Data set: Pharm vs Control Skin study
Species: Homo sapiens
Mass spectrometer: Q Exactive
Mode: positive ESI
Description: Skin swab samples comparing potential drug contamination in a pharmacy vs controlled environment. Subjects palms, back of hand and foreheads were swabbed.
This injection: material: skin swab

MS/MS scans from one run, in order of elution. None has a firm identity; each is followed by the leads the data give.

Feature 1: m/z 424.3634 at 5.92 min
> 20 %: 133.0859 89.0599 71.0860 [C5H11+] 57.0704 [C4H9+]. 5–20 %: 407.3363 [C22H47O6+ (NH3 lost)] 311.8465 239.1490 [C10H23O6+ (C12H27N lost)] 177.1120 85.1013 [C6H13+] 77.9622.
Result: Tentatively Laureth-5, CCCCCCCCCCCCOCCOCCOCCOCCOCCO or a related isomer (C22H46O6, [M+NH4]+). Class: Organooxygen compounds.
Structure candidates for C22H46O6 [M+NH4]+, most likely first: Laureth-5, CCCCCCCCCCCCOCCOCCOCCOCCOCCO: 0.69 | CCCCCC(C)CCCCCOCCOCCOCCOCCOCCO: 0.07 | CCCCCCCCC(C)CCOCCOCCOCCOCCOCCO: 0.06 | CCCCCCC(C)CCCCOCCOCCOCCOCCOCCO: 0.03 | none of these: 0.15

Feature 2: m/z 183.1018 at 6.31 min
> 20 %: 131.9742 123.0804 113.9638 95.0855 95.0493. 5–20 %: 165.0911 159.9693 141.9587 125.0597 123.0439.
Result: C10H15O3+; most likely C10H14O3 as [M+H]+. No structure assigned. Some main peaks are unassigned, so the spectrum may be mixed.

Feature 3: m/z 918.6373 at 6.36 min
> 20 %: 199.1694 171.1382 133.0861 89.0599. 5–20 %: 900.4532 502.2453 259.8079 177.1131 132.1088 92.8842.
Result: By mass alone: 171.1382 C10H19O2+, 133.0861 C6H13O3+, 89.0599 C4H9O2+. Often a marker: 133.0861 (polyethylene glycol unit), 89.0599 (polyethylene glycol unit); isomers are possible.

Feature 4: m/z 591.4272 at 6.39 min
> 20 %: 411.3635 [C29H47O+ (C6H12O6 lost)]. 5–20 %: 377.2636 362.3145 283.2634 [C18H35O2+] 163.1485 [C12H19+] 108.1438 91.8889 89.9167 89.0604 81.0701 [C6H9+].
Result: Ion formula probably C35H59O7+.

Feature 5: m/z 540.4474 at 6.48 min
> 20 %: 133.0861 89.0599 71.0859 [C5H11+] 57.0706 [C4H9+]. 5–20 %: 458.2659 216.7863 202.0597 177.1131 97.1014 [C7H13+] 85.1015 [C6H13+].
Result: Tentatively CCCCCCCCCCCCCCOCCOCCOCCOCCOCCOCCOCCO or a related isomer (C28H58O8, [M+NH4]+).
Structure candidates for C28H58O8 [M+NH4]+, most likely first: CCCCCCCCCCCCCCOCCOCCOCCOCCOCCOCCOCCO: 0.40 | none of these: 0.60

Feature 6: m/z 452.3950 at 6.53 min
> 20 %: 133.0861 89.0598. 5–20 %: 435.3655 368.7207 334.2266 239.1498 [C10H23O6+] 177.1117 85.1013 [C6H13+] 71.0859 [C5H11+] 57.0704 [C4H9+].
Result: Tentatively CCCCCCCCCCCCCCOCCOCCOCCOCCOCCO or a related isomer (C24H50O6, [M+NH4]+). Class: Organooxygen compounds.
Structure candidates for C24H50O6 [M+NH4]+, most likely first: CCCCCCCCCCCCCCOCCOCCOCCOCCOCCO: 0.54 | none of these: 0.46

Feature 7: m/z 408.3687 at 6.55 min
> 20 %: 195.1233 [C8H19O5+] 133.0862 89.0598 71.0862 [C5H11+] 57.0706 [C4H9+]. 5–20 %: 391.3425 [C22H47O5+ (NH3 lost)] 211.8494 151.0974 [C6H15O4+] 138.9207 85.1015 [C6H13+].
Result: Tentatively 2-[2-[2-(2-tetradecoxyethoxy)ethoxy]ethoxy]ethanol, CCCCCCCCCCCCCCOCCOCCOCCOCCO or a related isomer (C22H46O5, [M+NH4]+). Class: Organooxygen compounds.
Structure candidates for C22H46O5 [M+NH4]+, most likely first: 2-[2-[2-(2-tetradecoxyethoxy)ethoxy]ethoxy]ethanol, CCCCCCCCCCCCCCOCCOCCOCCOCCO: 0.68 | none of these: 0.32

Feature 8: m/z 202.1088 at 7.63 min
> 20 %: 161.0825 [C8H9N4+ (C2H3N lost)]. 5–20 %: 202.1081 [precursor] 179.0930 146.8189 143.8281 120.0556 [C6H6N3+ (C4H6N2 lost)] 83.9334 77.9425.
Result: Ion formula C10H12N5+; adduct and structure open. This scan alone may not settle the call.

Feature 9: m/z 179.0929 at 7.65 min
> 20 %: 137.0823 [C6H9N4+ (C2H2O lost)] 95.0604 [C5H7N2+ (C3H4N2O lost)]. 5–20 %: 179.0930 [precursor] 136.0741 120.0559 [C6H6N3+ (C2H5NO lost)] 79.1050 77.9416 60.9617.
Result: C8H11N4O+; most likely C8H10N4O as [M+H]+. No structure assigned.

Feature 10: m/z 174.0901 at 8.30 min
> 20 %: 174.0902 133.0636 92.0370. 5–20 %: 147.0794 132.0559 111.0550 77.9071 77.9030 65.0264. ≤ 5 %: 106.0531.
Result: Mass differences fit HCN to 147.0794. By mass alone: 132.0559 C7H6N3+.

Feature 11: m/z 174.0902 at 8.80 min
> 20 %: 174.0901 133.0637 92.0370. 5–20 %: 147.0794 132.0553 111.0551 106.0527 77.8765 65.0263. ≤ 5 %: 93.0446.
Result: Mass differences fit HCN to 147.0794. By mass alone: 132.0553 C7H6N3+.

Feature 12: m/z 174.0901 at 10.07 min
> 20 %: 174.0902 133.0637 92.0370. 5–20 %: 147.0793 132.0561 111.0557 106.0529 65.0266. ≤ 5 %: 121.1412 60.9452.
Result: Mass differences fit HCN to 147.0793. By mass alone: 132.0561 C7H6N3+.

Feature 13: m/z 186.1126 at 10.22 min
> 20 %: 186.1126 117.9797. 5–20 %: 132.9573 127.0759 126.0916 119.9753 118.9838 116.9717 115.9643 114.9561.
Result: Ion formula C9H16NO3+; adduct and structure open. This scan alone may not settle the call.

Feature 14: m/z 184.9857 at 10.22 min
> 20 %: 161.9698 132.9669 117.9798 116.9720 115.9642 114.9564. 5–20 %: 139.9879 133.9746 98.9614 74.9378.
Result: Likely inorganic or metal-containing ion.

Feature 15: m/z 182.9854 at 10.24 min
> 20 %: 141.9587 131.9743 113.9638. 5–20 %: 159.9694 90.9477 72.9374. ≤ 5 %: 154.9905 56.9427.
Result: Likely inorganic or metal-containing ion.

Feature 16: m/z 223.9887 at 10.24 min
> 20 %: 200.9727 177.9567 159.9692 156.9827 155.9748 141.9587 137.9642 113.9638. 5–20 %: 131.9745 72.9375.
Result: Likely inorganic or metal-containing ion.

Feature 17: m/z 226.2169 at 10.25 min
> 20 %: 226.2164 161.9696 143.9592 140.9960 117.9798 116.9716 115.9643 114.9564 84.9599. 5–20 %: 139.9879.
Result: Ion formula probably C14H28NO+. This spectrum alone may not be enough to confirm it. Some main peaks are unassigned, so the spectrum may be mixed.

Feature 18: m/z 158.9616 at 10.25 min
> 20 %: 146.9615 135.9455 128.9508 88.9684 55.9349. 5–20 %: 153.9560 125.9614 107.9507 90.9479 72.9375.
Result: Likely inorganic or metal-containing ion.

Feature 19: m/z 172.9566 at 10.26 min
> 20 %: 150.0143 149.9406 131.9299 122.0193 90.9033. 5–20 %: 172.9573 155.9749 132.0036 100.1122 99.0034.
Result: Reads as iron adduct ion (FeC4H6N2Cl+).

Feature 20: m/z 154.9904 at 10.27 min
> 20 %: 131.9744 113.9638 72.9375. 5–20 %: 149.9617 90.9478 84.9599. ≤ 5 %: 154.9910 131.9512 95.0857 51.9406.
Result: Likely inorganic or metal-containing ion.

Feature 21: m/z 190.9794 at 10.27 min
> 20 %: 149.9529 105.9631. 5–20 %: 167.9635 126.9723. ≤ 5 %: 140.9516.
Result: Likely inorganic or metal-containing ion.

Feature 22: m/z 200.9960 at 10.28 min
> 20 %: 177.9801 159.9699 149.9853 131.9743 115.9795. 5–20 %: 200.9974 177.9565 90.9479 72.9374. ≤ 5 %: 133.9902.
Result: Likely inorganic or metal-containing ion.

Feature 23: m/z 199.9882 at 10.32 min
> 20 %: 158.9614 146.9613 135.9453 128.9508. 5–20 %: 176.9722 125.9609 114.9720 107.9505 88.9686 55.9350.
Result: Likely inorganic or metal-containing ion.

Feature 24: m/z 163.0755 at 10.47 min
> 20 %: 163.0753 [precursor] 140.0297 139.9823 131.0492 [C9H7O+ (CH4O lost)] 105.0336 [C7H5O+ (C3H6O lost)]. 5–20 %: 116.9658 85.0286 [C4H5O2+ (C6H6 lost)] 69.0340 [C4H5O+ (C6H6O lost)]. ≤ 5 %: 63.9681.
Result: C10H11O2+; most likely C10H10O2 as [M+H]+. No structure assigned.
Structure candidates for C10H10O2 [M+H]+, most likely first: Benzoylacetone, CC(=O)CC(=O)c1ccccc1: 0.62 | none of these: 0.38

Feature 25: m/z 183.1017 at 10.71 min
> 20 %: 165.0909 [C10H13O2+ (H2O lost)] 141.9591 131.9743 125.0596 [C7H9O2+ (C3H6O lost)] 123.0807 [C8H11O+ (C2H4O2 lost)] 123.0441 [C7H7O2+ (C3H8O lost)] 113.9638 95.0492 [C6H7O+ (C4H8O2 lost)]. 5–20 %: 159.9693 137.0961 [C9H13O+ (CH2O2 lost)].
Result: C10H15O3+; most likely C10H14O3 as [M+H]+. No structure assigned.
